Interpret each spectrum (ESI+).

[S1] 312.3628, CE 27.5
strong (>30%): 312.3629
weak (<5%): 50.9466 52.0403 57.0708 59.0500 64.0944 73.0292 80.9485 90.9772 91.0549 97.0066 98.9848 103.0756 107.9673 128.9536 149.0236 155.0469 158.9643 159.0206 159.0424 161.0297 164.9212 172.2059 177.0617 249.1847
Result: Tentative composition C21H46N+. This spectrum alone may not be enough to confirm it. Elutes at 11.4 min.

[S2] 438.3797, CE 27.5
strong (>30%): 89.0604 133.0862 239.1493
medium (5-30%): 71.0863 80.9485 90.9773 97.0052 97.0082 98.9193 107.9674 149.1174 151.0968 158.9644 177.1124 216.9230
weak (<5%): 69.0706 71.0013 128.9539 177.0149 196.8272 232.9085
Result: C23H52NO6+; most likely C23H48O6 as [M+NH4]+. No structure assigned. Likely class: Organooxygen compounds. Elutes at 11.4 min.
Structure candidates for C23H48O6 [M+NH4]+, most likely first: 2-[2-[2-[2-(2-tridecoxyethoxy)ethoxy]ethoxy]ethoxy]ethanol, CCCCCCCCCCCCCOCCOCCOCCOCCOCCO (30%); CCCCCCCCCCCC(C)OCCOCCOCCOCCOCCO (in silico) (7%); not listed (63%)
Assigned peaks: 239.1493 C10H23O6+; 151.0968 C6H15O4+; 149.1174 C7H17O3+; 71.0863 C5H11+

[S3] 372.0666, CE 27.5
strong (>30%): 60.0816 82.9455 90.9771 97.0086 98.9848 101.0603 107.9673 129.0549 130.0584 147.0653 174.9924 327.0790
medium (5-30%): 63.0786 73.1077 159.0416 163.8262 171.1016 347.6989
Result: Low-mass fragments fit 101.0603 C5H9O2+, 60.0816 C3H10N+. The spectrum may be mixed. Elutes at 11.4 min.

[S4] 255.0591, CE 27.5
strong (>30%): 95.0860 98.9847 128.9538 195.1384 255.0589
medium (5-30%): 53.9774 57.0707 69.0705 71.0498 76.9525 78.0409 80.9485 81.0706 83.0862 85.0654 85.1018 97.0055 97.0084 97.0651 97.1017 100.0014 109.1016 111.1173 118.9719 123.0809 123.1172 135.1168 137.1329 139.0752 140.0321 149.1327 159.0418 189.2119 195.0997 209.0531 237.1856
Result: Low-mass fragments fit 71.0498 C4H7O+. The spectrum may be mixed. Elutes at 11.4 min.

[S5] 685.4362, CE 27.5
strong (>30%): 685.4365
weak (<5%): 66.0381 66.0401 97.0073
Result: Composition C42H63NaO4P+; not identified further. This ion alone may not settle the call. Elutes at 11.4 min.

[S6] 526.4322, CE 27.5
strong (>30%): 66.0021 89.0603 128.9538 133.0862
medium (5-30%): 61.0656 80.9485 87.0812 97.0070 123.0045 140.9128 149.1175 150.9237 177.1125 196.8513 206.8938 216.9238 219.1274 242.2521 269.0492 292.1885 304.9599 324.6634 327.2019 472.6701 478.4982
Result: Tentative composition C27H60NO8+. This spectrum alone may not be enough to confirm it. Elutes at 11.5 min.
Structure candidates for C27H56O8 [M+NH4]+, most likely first: CCCCCCCCCCCCCOCCOCCOCCOCCOCCOCCOCCO (28%); CC(C)CCCCCCCCCCOCCOCCOCCOCCOCCOCCOCCO (3%); not listed (69%)
Assigned peaks: 327.2019 C14H31O8+; 149.1175 C7H17O3+; 87.0812 C5H11O+; 61.0656 C3H9O+

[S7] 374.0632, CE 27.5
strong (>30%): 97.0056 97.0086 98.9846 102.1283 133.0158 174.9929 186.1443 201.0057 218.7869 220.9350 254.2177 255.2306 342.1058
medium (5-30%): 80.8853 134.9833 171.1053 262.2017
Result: Reads as inorganic or metal-containing ion. A better scan would help confirm this. Elutes at 11.5 min.

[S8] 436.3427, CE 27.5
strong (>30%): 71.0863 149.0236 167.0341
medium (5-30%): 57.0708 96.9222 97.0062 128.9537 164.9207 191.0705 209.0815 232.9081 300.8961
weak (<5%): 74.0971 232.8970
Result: [M+NH4]+ of C26H42O4; a weak lead is Diisononyl phthalate, CC(C)CCCCCCOC(=O)c1ccccc1C(=O)OCCCCCCC(C)C or something close to it. Elutes at 11.5 min.
Structure candidates for C26H42O4 [M+NH4]+, most likely first: Diisononyl phthalate, CC(C)CCCCCCOC(=O)c1ccccc1C(=O)OCCCCCCC(C)C (27%); 3-O-pentadecyl 1-O-propyl benzene-1,3-dicarboxylate, CCCCCCCCCCCCCCCOC(=O)c1cccc(C(=O)OCCC)c1 (3%); Dinonyl phthalate, CCCCCCCCCOC(=O)c1ccccc1C(=O)OCCCCCCCCC (3%); Octyl decyl phthalate, CCCCCCCCCCOC(=O)c1ccccc1C(=O)OCCCCCCCC (3%); not listed (64%)
Assigned peaks: 209.0815 C11H13O4+; 191.0705 C11H11O3+; 167.0341 C8H7O4+; 149.0236 C8H5O3+; 71.0863 C5H11+; 57.0708 C4H9+

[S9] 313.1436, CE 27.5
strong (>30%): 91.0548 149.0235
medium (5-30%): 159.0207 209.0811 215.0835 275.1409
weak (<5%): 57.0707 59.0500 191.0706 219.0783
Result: Likely Benzyl butyl phthalate, CCCCOC(=O)c1ccccc1C(=O)OCc1ccccc1 or a close isomer (C19H20O4, [M+H]+). Elutes at 11.5 min.
Structure candidates for C19H20O4 [M+H]+, most likely first: Benzyl butyl phthalate, CCCCOC(=O)c1ccccc1C(=O)OCc1ccccc1 (83%); not listed (17%)
Assigned peaks: 209.0811 C11H13O4+; 191.0706 C11H11O3+; 149.0235 C8H5O3+; 91.0548 C7H7+; 57.0707 C4H9+

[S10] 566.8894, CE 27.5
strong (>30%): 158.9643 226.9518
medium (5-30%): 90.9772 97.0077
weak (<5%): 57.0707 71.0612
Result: Reads as inorganic or metal-containing ion. Elutes at 11.5 min.

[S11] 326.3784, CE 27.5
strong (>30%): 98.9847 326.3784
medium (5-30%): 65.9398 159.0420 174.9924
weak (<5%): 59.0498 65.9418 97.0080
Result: Tentative composition C22H48N+. Elutes at 11.5 min.

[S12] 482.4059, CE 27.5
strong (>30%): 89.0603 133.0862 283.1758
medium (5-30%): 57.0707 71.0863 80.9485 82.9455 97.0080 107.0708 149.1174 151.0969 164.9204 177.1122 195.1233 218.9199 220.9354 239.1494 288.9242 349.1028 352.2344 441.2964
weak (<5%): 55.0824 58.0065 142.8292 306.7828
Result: C25H56NO7+; most likely C25H52O7 as [M+NH4]+. No structure assigned. Elutes at 11.5 min.
Structure candidates for C25H52O7 [M+NH4]+, most likely first: CCCCCCCCCCCCCOCCOCCOCCOCCOCCOCCO (27%); CCCCCCCCCCCC(C)OCCOCCOCCOCCOCCOCCO (in silico) (8%); not listed (65%)
Assigned peaks: 283.1758 C12H27O7+; 239.1494 C10H23O6+; 195.1233 C8H19O5+; 151.0969 C6H15O4+; 149.1174 C7H17O3+; 107.0708 C4H11O3+; 71.0863 C5H11+; 57.0707 C4H9+

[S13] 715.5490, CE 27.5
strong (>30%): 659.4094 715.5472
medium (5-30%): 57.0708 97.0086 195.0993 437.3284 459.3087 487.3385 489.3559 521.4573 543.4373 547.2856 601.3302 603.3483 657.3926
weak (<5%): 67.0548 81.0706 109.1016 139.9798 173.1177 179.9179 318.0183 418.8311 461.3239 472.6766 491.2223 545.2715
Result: Tentative composition C42H76NaO7+. This ion alone may not settle the call. Elutes at 11.5 min.

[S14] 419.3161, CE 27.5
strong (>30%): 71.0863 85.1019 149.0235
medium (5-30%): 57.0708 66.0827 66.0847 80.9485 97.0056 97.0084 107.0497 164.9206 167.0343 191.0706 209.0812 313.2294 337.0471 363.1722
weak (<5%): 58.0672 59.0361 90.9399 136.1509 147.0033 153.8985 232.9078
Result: Candidate ion formulas, none certain: C26H43O4+ (score 0.85, explains 53%). The first would be C26H42O4 as [M+H]+. Assuming C26H43O4+: fragment formulas: 209.0812 C11H13O4+, 191.0706 C11H11O3+, 167.0343 C8H7O4+, 149.0235 C8H5O3+, 107.0497 C7H7O+, 85.1019 C6H13+, 71.0863 C5H11+, 57.0708 C4H9+. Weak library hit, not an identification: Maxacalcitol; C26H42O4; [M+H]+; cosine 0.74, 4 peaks. Elutes at 11.5 min.

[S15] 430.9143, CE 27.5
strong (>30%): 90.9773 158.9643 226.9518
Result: Likely salt cluster ion: C6H6O12Na7+. Elutes at 11.5 min.

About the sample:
Organism: Homo sapiens
Instrument: Thermo Q Exactive Orbitrap
Preparation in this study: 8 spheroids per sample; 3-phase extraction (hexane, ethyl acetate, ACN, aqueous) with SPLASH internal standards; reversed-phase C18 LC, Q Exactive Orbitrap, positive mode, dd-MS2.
Run details: extract: hexane phase; time: day 12; treatment: adipogenic differentiation cocktail; material: Adipocyte spheroids; strain: TERT-hWA; method: hexane phase; reversed phase C18; positive mode
Data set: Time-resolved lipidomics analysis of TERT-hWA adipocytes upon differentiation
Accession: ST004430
